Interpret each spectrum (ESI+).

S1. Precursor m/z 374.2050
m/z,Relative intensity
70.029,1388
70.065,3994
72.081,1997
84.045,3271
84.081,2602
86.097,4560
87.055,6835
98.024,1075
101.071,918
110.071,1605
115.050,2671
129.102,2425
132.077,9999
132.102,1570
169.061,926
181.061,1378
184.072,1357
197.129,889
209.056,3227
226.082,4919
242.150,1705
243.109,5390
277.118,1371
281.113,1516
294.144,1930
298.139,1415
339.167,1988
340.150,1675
[M+H]+ of C15H27N5O6; a weak lead is Asn-Gln-Ile, CCC(C)C(NC(=O)C(CCC(N)=O)NC(=O)C(N)CC(N)=O)C(=O)O or something close to it. Likely class: Polypeptides. Estimated probability 0.51. Eluted at 0.6 min.
Possible structures for C15H27N5O6 [M+H]+ (probability): Asn-Gln-Ile, CCC(C)C(NC(=O)C(CCC(N)=O)NC(=O)C(N)CC(N)=O)C(=O)O, p=0.20; Asn-Gln-Leu, CC(C)CC(NC(=O)C(CCC(N)=O)NC(=O)C(N)CC(N)=O)C(=O)O, p=0.11; not listed, p=0.69
Peaks: 70.029 = C3H4NO+; 70.065 = C4H8N+; 72.081 = C4H10N+; 84.045 = C4H6NO+; 84.081 = C5H10N+; 86.097 = C5H12N+; 87.055 = C3H7N2O+; 98.024 = C4H4NO2+; 101.071 = C4H9N2O+; 110.071 = C5H8N3+; 115.050 = C4H7N2O2+; 129.102 = C6H13N2O+; 132.077 = C4H10N3O2+; 132.102 = C6H14NO2+; 169.061 = C7H9N2O3+; 181.061 = C8H9N2O3+; 184.072 = C7H10N3O3+; 197.129 = C10H17N2O2+; 226.082 = C9H12N3O4+; 242.150 = C11H20N3O3+; 243.109 = C9H15N4O4+; 277.118 = C14H17N2O4+ loss of CH11N3O2; 281.113 = C13H17N2O5+ loss of C2H11N3O; 294.144 = C14H20N3O4+ loss of CH8N2O2; 298.139 = C13H20N3O5+ loss of C2H8N2O; 339.167 = C15H23N4O5+ loss of H2O + NH3

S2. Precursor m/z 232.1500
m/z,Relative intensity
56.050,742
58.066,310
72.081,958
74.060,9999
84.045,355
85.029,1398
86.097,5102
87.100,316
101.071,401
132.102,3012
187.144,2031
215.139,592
By mass alone: 74.060 C3H8NO+, 72.081 C4H10N+, 56.050 C3H6N+. Eluted at 0.6 min.

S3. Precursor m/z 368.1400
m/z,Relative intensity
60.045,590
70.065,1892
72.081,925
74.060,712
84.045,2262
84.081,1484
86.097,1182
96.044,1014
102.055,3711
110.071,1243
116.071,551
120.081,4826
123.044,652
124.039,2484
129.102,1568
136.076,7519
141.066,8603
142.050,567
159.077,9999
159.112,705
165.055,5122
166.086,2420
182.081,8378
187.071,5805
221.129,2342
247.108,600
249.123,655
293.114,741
By mass alone: 159.077 C6H11N2O3+, 142.050 C6H8NO3+, 141.066 C6H9N2O2+, 120.081 C8H10N+, 116.071 C5H10NO2+, 102.055 C4H8NO2+, 86.097 C5H12N+, 84.081 C5H10N+, 84.045 C4H6NO+, 74.060 C3H8NO+, 72.081 C4H10N+, 70.065 C4H8N+, 60.045 C2H6NO+. Eluted at 0.6 min.

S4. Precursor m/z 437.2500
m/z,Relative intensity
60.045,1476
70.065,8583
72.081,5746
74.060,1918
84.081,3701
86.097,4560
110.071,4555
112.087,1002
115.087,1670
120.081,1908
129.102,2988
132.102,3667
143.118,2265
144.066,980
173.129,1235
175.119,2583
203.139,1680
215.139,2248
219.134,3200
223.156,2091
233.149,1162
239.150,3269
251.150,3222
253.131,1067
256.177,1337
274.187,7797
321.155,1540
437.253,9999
[M+H]+ of C20H32N6O5; a weak lead is Val-Arg-Tyr, CC(C)C(N)C(=O)NC(CCCN=C(N)N)C(=O)NC(Cc1ccc(O)cc1)C(=O)O or something close to it. Estimated probability 0.51. Eluted at 0.6 min.
Possible structures for C20H32N6O5 [M+H]+ (probability): Val-Arg-Tyr, CC(C)C(N)C(=O)NC(CCCN=C(N)N)C(=O)NC(Cc1ccc(O)cc1)C(=O)O, p=0.38; not listed, p=0.62
Peaks: 60.045 = C2H6NO+; 70.065 = C4H8N+; 72.081 = C4H10N+; 74.060 = C3H8NO+; 84.081 = C5H10N+; 86.097 = C5H12N+; 110.071 = C5H8N3+; 112.087 = C5H10N3+; 115.087 = C5H11N2O+; 120.081 = C8H10N+; 129.102 = C6H13N2O+; 132.102 = C6H14NO2+; 143.118 = C7H15N2O+; 144.066 = C6H10NO3+; 173.129 = C8H17N2O2+; 175.119 = C6H15N4O2+; 203.139 = C9H19N2O3+; 215.139 = C10H19N2O3+; 219.134 = C9H19N2O4+; 233.149 = C10H21N2O4+; 239.150 = C11H19N4O2+; 251.150 = C12H19N4O2+; 253.131 = C11H17N4O3+; 256.177 = C11H22N5O2+; 274.187 = C11H24N5O3+; 321.155 = C15H21N4O4+; 437.253 = precursor

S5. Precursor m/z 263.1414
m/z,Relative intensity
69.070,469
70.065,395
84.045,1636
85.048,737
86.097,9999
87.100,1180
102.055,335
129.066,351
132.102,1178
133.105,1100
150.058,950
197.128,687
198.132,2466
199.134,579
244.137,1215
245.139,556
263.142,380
Likely Leu-met, CSCCC(NC(=O)C(N)CC(C)C)C(=O)O or a close isomer (C11H22N2O3S, [M+H]+). Likely class: Carboxylic acids and derivatives. Estimated probability 0.70. Eluted at 0.6 min.
Possible structures for C11H22N2O3S [M+H]+ (probability): Leu-met, CSCCC(NC(=O)C(N)CC(C)C)C(=O)O, p=0.18; H-Ile-Met-OH, CCC(C)C(N)C(=O)NC(CCSC)C(=O)O, p=0.10; not listed, p=0.72
Peaks: 69.070 = C5H9+; 84.045 = C4H6NO+; 86.097 = C5H12N+; 132.102 = C6H14NO2+; 150.058 = C5H12NO2S+; 197.128 = C10H17N2O2+ loss of CH6OS; 263.142 = precursor

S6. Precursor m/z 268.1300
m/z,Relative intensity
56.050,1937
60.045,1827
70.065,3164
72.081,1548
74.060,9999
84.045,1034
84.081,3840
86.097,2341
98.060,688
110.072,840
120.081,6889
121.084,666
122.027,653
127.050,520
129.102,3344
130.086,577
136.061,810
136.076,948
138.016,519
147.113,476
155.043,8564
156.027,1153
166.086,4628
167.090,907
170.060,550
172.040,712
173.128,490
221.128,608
By mass alone: 136.076 C8H10NO+, 127.050 C5H7N2O2+, 120.081 C8H10N+, 86.097 C5H12N+, 84.081 C5H10N+, 84.045 C4H6NO+, 74.060 C3H8NO+, 72.081 C4H10N+, 70.065 C4H8N+, 60.045 C2H6NO+, 56.050 C3H6N+. Eluted at 0.7 min.

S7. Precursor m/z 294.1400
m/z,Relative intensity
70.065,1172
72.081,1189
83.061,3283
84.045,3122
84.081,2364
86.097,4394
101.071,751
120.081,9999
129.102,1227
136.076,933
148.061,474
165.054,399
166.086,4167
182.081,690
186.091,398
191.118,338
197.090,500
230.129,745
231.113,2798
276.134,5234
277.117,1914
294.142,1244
By mass alone: 101.071 C4H9N2O+, 86.097 C5H12N+, 84.081 C5H10N+, 84.045 C4H6NO+, 83.061 C4H7N2+, 72.081 C4H10N+, 70.065 C4H8N+. Eluted at 0.7 min.

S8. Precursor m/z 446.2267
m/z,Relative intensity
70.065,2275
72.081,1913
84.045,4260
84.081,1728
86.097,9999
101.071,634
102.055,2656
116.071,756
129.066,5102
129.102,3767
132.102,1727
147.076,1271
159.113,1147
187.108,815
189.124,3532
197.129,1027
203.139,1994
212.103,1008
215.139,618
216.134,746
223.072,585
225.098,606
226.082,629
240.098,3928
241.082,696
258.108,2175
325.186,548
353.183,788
By mass alone: 147.076 C5H11N2O3+, 129.066 C5H9N2O2+, 116.071 C5H10NO2+, 102.055 C4H8NO2+, 101.071 C4H9N2O+, 86.097 C5H12N+, 84.081 C5H10N+, 84.045 C4H6NO+, 72.081 C4H10N+, 70.065 C4H8N+. Eluted at 0.7 min.

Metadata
Organism: Homo sapiens
Mass spectrometer: Q Exactive
Clinical group: healthy
Method: C18 positive ESI, Q Exactive
Extract: ethanol-water (9:1)
Material: vagina
Title: Amerindians UrbanizationGradient
Tags: feces, urine, skin, urban
